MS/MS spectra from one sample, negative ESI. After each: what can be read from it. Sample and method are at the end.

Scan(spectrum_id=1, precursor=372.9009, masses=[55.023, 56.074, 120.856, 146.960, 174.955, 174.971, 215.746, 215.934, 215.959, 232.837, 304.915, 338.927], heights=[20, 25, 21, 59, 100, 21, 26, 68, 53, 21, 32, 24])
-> Reads as inorganic or metal-containing ion.

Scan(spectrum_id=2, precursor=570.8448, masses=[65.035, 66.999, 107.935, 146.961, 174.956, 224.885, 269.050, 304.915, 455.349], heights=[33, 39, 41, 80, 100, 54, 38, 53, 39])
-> Reads as inorganic or metal-containing ion.

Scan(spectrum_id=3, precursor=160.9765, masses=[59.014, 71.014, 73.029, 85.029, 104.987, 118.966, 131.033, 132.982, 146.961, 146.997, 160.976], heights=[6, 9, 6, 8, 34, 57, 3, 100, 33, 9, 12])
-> Mass differences fit CO to 132.982, C2H2O to 118.966. No formula scored well. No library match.
